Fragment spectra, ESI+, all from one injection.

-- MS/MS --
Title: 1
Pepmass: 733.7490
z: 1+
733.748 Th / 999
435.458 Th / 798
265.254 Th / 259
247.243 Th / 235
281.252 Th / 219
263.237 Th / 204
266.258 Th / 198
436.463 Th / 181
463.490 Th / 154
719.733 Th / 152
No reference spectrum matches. Tentative formulas, best first: C49H97O3+, score 0.89. The first would be C49H96O3 as [M+H]+. Assuming C49H97O3+: main product ions: 719.733 C48H95O3+, 463.490 C32H63O+, 435.458 C30H59O+, 265.254 C18H33O+, 263.237 C18H31O+, 247.243 C18H31+. Eluted at 948 s.

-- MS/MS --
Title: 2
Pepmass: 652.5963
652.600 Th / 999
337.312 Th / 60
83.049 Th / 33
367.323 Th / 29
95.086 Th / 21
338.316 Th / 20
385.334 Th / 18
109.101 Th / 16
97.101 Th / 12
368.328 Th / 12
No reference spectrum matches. No confident formula. Fragments with one fitting formula: 109.101 C8H13+, 97.101 C7H13+, 95.086 C7H11+. The spectrum may be mixed. Eluted at 970 s.

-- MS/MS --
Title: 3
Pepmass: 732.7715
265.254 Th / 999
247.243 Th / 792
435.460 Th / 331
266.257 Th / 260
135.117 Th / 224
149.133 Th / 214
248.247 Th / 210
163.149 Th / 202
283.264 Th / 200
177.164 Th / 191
Likely formula C50H98O2 ([M+H]+, ion C50H99O2+). The selected precursor is its M+1 isotope peak. Confidence 0.71. Eluted at 952 s.

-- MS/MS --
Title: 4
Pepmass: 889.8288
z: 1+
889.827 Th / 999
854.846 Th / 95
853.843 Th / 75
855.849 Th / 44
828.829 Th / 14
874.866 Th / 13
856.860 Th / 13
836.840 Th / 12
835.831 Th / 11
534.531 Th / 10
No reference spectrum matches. No confident formula. Eluted at 940 s.

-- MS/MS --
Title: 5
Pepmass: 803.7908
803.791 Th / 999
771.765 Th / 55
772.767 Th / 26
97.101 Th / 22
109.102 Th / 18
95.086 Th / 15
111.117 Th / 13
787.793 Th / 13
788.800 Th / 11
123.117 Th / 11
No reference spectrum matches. No confident formula. Mass differences fit CH4O to 771.765. Fragments with one fitting formula: 123.117 C9H15+, 111.117 C8H15+, 109.102 C8H13+, 97.101 C7H13+, 95.086 C7H11+. Eluted at 977 s.

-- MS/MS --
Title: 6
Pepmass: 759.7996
265.254 Th / 999 C18H33O+
247.244 Th / 733 C18H31+
283.264 Th / 349 C18H35O2+
520.515 Th / 319
266.258 Th / 258
149.133 Th / 248 C11H17+
177.164 Th / 201 C13H21+
163.148 Th / 191 C12H19+
759.803 Th / 147 precursor
248.248 Th / 140
Ion formula probably C52H103O2+. Confidence 0.66. Eluted at 981 s.

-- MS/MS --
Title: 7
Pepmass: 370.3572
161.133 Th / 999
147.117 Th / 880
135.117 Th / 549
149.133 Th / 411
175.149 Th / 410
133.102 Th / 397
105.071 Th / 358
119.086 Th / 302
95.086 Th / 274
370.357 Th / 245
[M+H-2H2O]+ of C27H48O2; a weak lead is 5beta-cholestane-3alpha,7alpha-diol, CC(C)CCCC(C)C1CCC2C3C(O)CC4CC(O)CCC4(C)C3CCC12C or something close to it. Class: Steroids and steroid derivatives. The selected precursor is its M+1 isotope peak. Confidence 0.50. Eluted at 940 s.

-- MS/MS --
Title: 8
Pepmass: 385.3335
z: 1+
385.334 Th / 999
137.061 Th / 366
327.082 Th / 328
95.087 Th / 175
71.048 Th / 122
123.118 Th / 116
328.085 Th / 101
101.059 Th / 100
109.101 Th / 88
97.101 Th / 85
Ion formula probably C23H45O4+. The call may need more than this one scan. Eluted at 969 s.

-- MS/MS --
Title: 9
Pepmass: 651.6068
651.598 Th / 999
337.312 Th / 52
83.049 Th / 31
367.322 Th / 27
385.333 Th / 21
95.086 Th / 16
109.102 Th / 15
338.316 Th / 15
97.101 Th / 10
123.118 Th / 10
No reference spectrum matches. No confident formula. Fragments with one fitting formula: 123.118 C9H15+, 109.102 C8H13+, 97.101 C7H13+, 95.086 C7H11+. Eluted at 970 s.

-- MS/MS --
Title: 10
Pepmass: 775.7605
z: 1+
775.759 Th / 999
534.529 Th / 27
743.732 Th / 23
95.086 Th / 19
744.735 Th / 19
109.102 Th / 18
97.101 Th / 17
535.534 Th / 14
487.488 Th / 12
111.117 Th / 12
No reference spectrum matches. No confident formula. Mass differences fit CH4O to 743.732. Fragments with one fitting formula: 111.117 C8H15+, 109.102 C8H13+, 97.101 C7H13+, 95.086 C7H11+. Eluted at 947 s.

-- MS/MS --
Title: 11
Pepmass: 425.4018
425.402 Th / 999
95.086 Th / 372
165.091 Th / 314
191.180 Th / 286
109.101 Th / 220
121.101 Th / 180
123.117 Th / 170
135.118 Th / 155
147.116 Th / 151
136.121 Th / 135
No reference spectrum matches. Tentative formulas, best first: C27H53O3+, score 0.81. The first would be C27H52O3 as [M+H]+. Assuming C27H53O3+: fragment formulas: 191.180 C14H23+, 135.118 C10H15+, 123.117 C9H15+, 121.101 C9H13+, 109.101 C8H13+, 95.086 C7H11+. Eluted at 949 s.

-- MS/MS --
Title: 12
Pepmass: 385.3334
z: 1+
385.333 Th / 999 precursor
327.080 Th / 450
137.061 Th / 402 C8H9O2+
95.086 Th / 202 C7H11+
97.102 Th / 192 C7H13+
109.102 Th / 160 C8H13+
123.117 Th / 155 C9H15+
85.101 Th / 128 C6H13+
83.049 Th / 124 C5H7O+
149.133 Th / 117 C11H17+
Ion formula probably C23H45O4+. Confidence 0.60. Eluted at 941 s.

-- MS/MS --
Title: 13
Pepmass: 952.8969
651.598 Th / 999 C41H79O5+
652.600 Th / 687
917.859 Th / 286 C59H113O6+
918.863 Th / 218
653.603 Th / 181
919.866 Th / 77
654.606 Th / 34
Ion formula probably C59H118NO7+. Confidence 0.51. Eluted at 970 s.
Candidates for C59H114O7 [M+NH4]+, with the chance of each: 0.30 CCCCCCCCCCCCCCCCCC(=O)OCC(CO)(COC(=O)CCCCCCCCCCCCCCCCC)COC(=O)CCCCCCCCCCCCCCCCC; 0.70 something else

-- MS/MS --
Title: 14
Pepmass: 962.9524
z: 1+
678.680 Th / 999 C44H88NO3+
679.683 Th / 555
944.942 Th / 398 C62H122NO4+
945.945 Th / 391
962.953 Th / 286 precursor
622.618 Th / 205 C40H80NO3+
946.950 Th / 202
650.648 Th / 155 C42H84NO3+
594.588 Th / 128 C38H76NO3+
680.687 Th / 120
Ion formula probably C62H124NO5+. Confidence 0.63. Eluted at 972 s.

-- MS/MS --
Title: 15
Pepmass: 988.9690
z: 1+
970.960 Th / 999 C64H124NO4+
971.964 Th / 870
236.239 Th / 517 C16H30N+
972.967 Th / 414
264.270 Th / 215 C18H34N+
988.971 Th / 208 precursor
973.971 Th / 155
602.591 Th / 144 C40H76NO2+
604.606 Th / 114 C40H78NO2+
250.254 Th / 106 C17H32N+
Likely formula C64H125NO5 ([M+H]+, ion C64H126NO5+). Class: Fatty Acyls. Confidence 0.75. Eluted at 978 s.
Candidates for C64H125NO5 [M+H]+, with the chance of each: 0.14 CCCCCCCCCCCCCCCCCCCCCCCC(O)C(CO)NC(=O)CCCCCC=CCCCCCCCCOC(=O)CCCCCCCCCCCCCCCCCCCCC; 0.12 CCCCCCCCCCCCCCCCCCCCCCCCCCC(O)C(CO)NC(=O)CCCCCCC=CCCCCOC(=O)CCCCCCCCCCCCCCCCCCCCC; 0.10 CCCCCCCCCCCCCCCCCCCCCCCCC(O)C(CO)NC(=O)CCCCCCCC=CCCCCCOC(=O)CCCCCCCCCCCCCCCCCCCCC; 0.09 CCCCCCCCCCCCCCCCCCCCCCCCCC(O)C(CO)NC(=O)CCCCCCCC=CCCCCOC(=O)CCCCCCCCCCCCCCCCCCCCC; 0.05 CCCCCCCCCCCCCCCCCCCCCCCCCCCC(O)C(CO)NC(=O)CCCC=CCCCCCCOC(=O)CCCCCCCCCCCCCCCCCCCCC; 0.50 something else

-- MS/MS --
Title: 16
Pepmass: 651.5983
651.597 Th / 999 precursor
337.311 Th / 40 C22H41O2+
83.049 Th / 22 C5H7O+
367.323 Th / 19 C23H43O3+
95.086 Th / 12 C7H11+
109.102 Th / 10 C8H13+
385.333 Th / 10 C23H45O4+
338.315 Th / 9
81.069 Th / 7
97.101 Th / 7 C7H13+
Ion formula probably C41H79O5+. This scan alone may not settle the call. Confidence 0.81. Eluted at 942 s.

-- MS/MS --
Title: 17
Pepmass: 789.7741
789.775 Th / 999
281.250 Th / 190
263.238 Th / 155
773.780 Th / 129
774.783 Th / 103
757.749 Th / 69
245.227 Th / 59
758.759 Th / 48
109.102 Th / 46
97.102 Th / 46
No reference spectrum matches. No confident formula. Mass differences fit CH4O to 757.749. Fragments with one fitting formula: 109.102 C8H13+, 97.102 C7H13+. Eluted at 962 s.

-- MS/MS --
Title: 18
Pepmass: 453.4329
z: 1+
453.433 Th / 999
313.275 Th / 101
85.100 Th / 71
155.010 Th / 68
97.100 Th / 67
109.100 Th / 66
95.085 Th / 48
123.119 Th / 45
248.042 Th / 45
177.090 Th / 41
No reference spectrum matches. No confident formula. Eluted at 978 s.

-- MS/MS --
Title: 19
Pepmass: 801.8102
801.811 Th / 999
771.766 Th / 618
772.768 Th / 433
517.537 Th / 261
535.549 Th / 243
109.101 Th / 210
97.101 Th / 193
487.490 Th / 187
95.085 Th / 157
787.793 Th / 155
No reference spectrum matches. No confident formula. Fragments with one fitting formula: 109.101 C8H13+, 97.101 C7H13+. Eluted at 980 s.

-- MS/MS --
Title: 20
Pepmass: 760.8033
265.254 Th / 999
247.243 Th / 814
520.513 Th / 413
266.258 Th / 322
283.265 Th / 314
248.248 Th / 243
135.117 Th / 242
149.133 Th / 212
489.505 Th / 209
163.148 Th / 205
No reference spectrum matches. No confident formula. Fragments with one fitting formula: 163.148 C12H19+, 149.133 C11H17+, 135.117 C10H15+. Eluted at 982 s.

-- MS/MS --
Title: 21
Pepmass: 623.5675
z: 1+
623.566 Th / 999 precursor
309.280 Th / 29 C20H37O2+
83.049 Th / 26 C5H7O+
337.312 Th / 25 C22H41O2+
95.086 Th / 20 C7H11+
109.102 Th / 15 C8H13+
339.291 Th / 12 C21H39O3+
123.117 Th / 11 C9H15+
385.334 Th / 11 C23H45O4+
97.101 Th / 9 C7H13+
Ion formula probably C39H75O5+. This scan alone may not settle the call. Confidence 0.83. Eluted at 940 s.

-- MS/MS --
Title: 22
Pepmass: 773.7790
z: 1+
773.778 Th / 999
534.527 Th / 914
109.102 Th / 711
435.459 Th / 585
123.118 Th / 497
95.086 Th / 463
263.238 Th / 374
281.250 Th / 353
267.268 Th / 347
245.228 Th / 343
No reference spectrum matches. No confident formula. Fragments with one fitting formula: 123.118 C9H15+, 109.102 C8H13+, 95.086 C7H11+. Eluted at 968 s.

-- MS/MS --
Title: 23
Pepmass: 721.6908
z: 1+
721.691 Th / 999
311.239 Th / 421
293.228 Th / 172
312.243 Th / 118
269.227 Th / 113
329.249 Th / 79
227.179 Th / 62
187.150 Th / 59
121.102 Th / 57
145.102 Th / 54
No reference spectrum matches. No confident formula. Fragments with one fitting formula: 145.102 C11H13+, 121.102 C9H13+. Eluted at 981 s.

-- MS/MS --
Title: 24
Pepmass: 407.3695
203.181 Th / 999 C15H23+
147.117 Th / 933 C11H15+
407.369 Th / 901 precursor
161.133 Th / 763 C12H17+
121.103 Th / 757 C9H13+
135.117 Th / 707 C10H15+
149.133 Th / 611 C11H17+
95.086 Th / 574 C7H11+
133.101 Th / 565 C10H13+
107.087 Th / 559 C8H11+
Ion formula probably C30H47+. The call may need more than this one scan. Confidence 0.74. Eluted at 957 s.

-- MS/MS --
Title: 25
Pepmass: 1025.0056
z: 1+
1025.006 Th / 999 precursor
1006.993 Th / 155 C68H128NO3+
292.302 Th / 152 C20H38N+
264.270 Th / 124 C18H34N+
1007.997 Th / 120 C68H129NO3+•
250.257 Th / 57
1008.999 Th / 49
994.996 Th / 45 C67H128NO3+
280.301 Th / 42 C19H38N+
996.002 Th / 35 C67H129NO3+•
Ion formula probably C68H130NO4+. Confidence 0.76. Eluted at 983 s.
Candidates for C68H131NO5 [M+H-H2O]+, with the chance of each: 0.09 CCCCCCCCC=CCCCCCCCCCC(=O)OCCCCCCCCCCCCCCCCCCCCCCCCCCCC(=O)NC(CO)C(O)C=CCCCCCCCCCCCCCCC; 0.06 CCCCCCCC=CCCCCCCCC(=O)OCCCCCCCCCCCCCCCCCCCCCCCCCCCCCCC(=O)NC(CO)C(O)C=CCCCCCCCCCCCCCCC; 0.05 CCCCCCCCC=CCCCCCCCC(=O)OCCCCCCCCCCCCCCCCCCCCCCCCCCCCCC(=O)NC(CO)C(O)C=CCCCCCCCCCCCCCCC; 0.80 something else

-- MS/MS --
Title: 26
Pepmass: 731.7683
265.254 Th / 999 C18H33O+
247.244 Th / 828 C18H31+
149.133 Th / 268 C11H17+
266.259 Th / 240
283.265 Th / 228 C18H35O2+
163.148 Th / 226 C12H19+
177.164 Th / 223 C13H21+
248.247 Th / 181
191.180 Th / 170 C14H23+
135.117 Th / 164 C10H15+
[M+H]+ of C50H98O2; a weak lead is dotriacontan-15-yl (Z)-octadec-9-enoate, CCCCCCCCC=CCCCCCCCC(=O)OC(CCCCCCCCCCCCCC)CCCCCCCCCCCCCCCCC or something close to it. Confidence 0.50. Eluted at 951 s.
Candidates for C50H98O2 [M+H]+, with the chance of each: 0.09 29-methylhentriacontyl (Z)-octadec-9-enoate, CCCCCCCCC=CCCCCCCCC(=O)OCCCCCCCCCCCCCCCCCCCCCCCCCCCCC(C)CC; 0.04 dotriacontan-15-yl (Z)-octadec-9-enoate, CCCCCCCCC=CCCCCCCCC(=O)OC(CCCCCCCCCCCCCC)CCCCCCCCCCCCCCCCC; 0.04 dotriacontyl (Z)-octadec-9-enoate, CCCCCCCCC=CCCCCCCCC(=O)OCCCCCCCCCCCCCCCCCCCCCCCCCCCCCCCC; 0.83 something else

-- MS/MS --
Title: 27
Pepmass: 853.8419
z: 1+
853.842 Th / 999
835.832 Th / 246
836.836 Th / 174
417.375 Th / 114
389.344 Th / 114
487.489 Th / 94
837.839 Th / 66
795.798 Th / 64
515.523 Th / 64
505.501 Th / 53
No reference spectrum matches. No confident formula. Mass differences fit H2O to 835.832. Eluted at 941 s.

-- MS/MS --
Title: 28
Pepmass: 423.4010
149.133 Th / 999 C11H17+
423.401 Th / 840 precursor
135.117 Th / 762 C10H15+
121.101 Th / 735 C9H13+
191.182 Th / 710
95.086 Th / 703 C7H11+
163.148 Th / 698 C12H19+
189.164 Th / 666 C14H21+
107.087 Th / 618 C8H11+
133.102 Th / 604 C10H13+
Ion formula probably C31H51+. Confidence 0.80. Eluted at 947 s.

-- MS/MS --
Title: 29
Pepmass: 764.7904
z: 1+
764.790 Th / 999 precursor
328.323 Th / 347 C20H42NO2+
480.517 Th / 223 C32H66NO+
310.312 Th / 125 C20H40NO+
300.291 Th / 78 C18H38NO2+
329.326 Th / 76
481.520 Th / 73
508.548 Th / 65 C34H70NO+
282.283 Th / 38
311.316 Th / 35
A weak lead: Cer 50:0;O2, C50H101NO3, [M+H]+. Confidence 0.50. Eluted at 954 s.

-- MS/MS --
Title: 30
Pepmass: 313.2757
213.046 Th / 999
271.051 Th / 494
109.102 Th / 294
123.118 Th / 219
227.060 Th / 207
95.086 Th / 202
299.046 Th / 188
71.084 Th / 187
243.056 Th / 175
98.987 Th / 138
Ion formula probably C19H37O3+. Much of the strong signal is not assigned to this ion. Eluted at 984 s.

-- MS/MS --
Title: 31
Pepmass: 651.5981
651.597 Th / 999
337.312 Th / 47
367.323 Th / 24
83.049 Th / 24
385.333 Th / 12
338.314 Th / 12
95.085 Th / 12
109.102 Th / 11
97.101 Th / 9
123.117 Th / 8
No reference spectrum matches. Tentative formulas, best first: C41H79O5+, score 0.76; C40H80N2O2P+, score 0.09. The first would be C41H78O5 as [M+H]+. Assuming C41H79O5+: fragment formulas: 385.333 C23H45O4+, 367.323 C23H43O3+, 337.312 C22H41O2+, 123.117 C9H15+, 109.102 C8H13+, 97.101 C7H13+, 95.085 C7H11+, 83.049 C5H7O+. Eluted at 967 s.

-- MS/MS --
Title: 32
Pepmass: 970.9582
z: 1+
970.958 Th / 999 precursor
236.239 Th / 576 C16H30N+
264.270 Th / 232 C18H34N+
250.255 Th / 192 C17H32N+
602.591 Th / 131 C40H76NO2+
237.243 Th / 96
630.625 Th / 82 C42H80NO2+
604.603 Th / 81 C40H78NO2+
576.577 Th / 77 C38H74NO2+
292.302 Th / 72 C20H38N+
Ion formula probably C64H124NO4+. This ion alone may not settle the call. Confidence 0.66. Eluted at 974 s.

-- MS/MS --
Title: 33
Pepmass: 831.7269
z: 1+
415.359 Th / 999 C28H47O2+
151.076 Th / 725 C9H11O2+
416.363 Th / 356
831.724 Th / 292 precursor
191.107 Th / 158 C12H15O2+
205.124 Th / 102 C13H17O2+
431.357 Th / 100
177.091 Th / 85 C11H13O2+
417.369 Th / 72
152.079 Th / 65
Ion formula probably C56H95O4+. Confidence 0.78. Eluted at 962 s.

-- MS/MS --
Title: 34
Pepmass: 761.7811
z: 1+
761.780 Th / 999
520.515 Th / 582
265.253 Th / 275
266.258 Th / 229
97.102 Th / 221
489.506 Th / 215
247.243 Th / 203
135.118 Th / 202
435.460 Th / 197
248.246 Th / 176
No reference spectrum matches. No confident formula. Fragments with one fitting formula: 135.118 C10H15+, 97.102 C7H13+. Eluted at 981 s.
